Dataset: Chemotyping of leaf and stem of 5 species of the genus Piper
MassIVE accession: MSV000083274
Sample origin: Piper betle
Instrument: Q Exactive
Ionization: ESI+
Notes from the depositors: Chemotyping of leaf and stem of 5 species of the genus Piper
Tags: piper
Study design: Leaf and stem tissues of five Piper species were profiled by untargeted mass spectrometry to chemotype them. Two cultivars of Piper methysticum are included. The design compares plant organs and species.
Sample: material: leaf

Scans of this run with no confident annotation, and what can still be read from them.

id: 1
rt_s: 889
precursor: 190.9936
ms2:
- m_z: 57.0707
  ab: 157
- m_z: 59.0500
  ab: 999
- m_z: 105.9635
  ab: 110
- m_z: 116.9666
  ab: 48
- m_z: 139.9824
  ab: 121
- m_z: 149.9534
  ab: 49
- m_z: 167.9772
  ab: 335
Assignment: Likely inorganic or metal-containing ion. This scan alone may not settle the call. (p = 0.78)

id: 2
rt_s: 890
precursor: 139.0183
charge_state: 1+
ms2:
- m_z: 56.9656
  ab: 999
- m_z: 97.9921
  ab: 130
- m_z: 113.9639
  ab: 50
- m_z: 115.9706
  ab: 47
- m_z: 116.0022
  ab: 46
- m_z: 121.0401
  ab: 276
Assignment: Probably not a sample metabolite as such: calcium adduct ion, CaC4H7N2O+. (p = 0.92)

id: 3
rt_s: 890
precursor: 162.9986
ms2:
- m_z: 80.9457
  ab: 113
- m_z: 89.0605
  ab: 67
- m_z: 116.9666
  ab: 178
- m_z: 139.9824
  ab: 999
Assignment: Likely inorganic or metal-containing ion. (p = 0.80)

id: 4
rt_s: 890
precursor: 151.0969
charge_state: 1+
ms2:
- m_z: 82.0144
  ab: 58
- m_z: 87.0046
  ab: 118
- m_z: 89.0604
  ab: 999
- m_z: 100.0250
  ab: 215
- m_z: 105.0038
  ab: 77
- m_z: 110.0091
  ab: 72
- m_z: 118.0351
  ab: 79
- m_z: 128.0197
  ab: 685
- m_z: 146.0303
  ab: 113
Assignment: [M+H]+ of C6H14O4, probably Triethylene glycol, OCCOCCOCCO. Much of the strong signal is not assigned to this ion.

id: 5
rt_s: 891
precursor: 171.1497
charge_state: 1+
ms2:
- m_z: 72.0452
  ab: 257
  ion: "C3H6NO+ (C6H13N lost)"
- m_z: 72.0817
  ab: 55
  ion: "C4H10N+ (C5H9NO lost)"
- m_z: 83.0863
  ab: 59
  ion: "C6H11+ (C3H8N2O lost)"
- m_z: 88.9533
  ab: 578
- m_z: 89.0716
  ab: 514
  ion: "C3H9N2O+ (C6H10 lost)"
- m_z: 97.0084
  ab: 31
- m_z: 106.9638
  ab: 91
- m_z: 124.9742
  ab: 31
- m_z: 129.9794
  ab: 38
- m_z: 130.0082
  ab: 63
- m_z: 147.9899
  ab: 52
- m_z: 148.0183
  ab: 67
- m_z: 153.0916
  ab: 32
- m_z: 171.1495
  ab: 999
  ion: "precursor"
Assignment: Ion formula C9H19N2O+; adduct and structure open. (p = 0.95)

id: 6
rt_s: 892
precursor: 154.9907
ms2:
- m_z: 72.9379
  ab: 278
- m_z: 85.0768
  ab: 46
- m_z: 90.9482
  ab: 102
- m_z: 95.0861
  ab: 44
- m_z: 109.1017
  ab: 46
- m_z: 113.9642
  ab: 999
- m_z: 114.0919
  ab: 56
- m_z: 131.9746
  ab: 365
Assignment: Likely inorganic or metal-containing ion. (p = 0.80)

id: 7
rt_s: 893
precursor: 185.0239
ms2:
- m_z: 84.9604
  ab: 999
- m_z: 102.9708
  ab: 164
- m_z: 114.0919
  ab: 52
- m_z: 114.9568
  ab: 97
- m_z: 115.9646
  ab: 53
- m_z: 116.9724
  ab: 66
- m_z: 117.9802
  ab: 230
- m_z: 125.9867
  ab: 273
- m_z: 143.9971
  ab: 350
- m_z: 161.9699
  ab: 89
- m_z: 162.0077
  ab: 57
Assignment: Likely inorganic or metal-containing ion. (p = 0.80)

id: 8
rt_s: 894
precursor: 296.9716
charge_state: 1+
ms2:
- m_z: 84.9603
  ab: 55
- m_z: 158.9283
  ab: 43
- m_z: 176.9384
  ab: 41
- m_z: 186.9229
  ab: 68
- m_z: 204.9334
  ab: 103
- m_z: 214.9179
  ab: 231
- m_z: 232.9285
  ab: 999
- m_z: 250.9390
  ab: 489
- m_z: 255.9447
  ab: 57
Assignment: Likely inorganic or metal-containing ion. (p = 0.80)
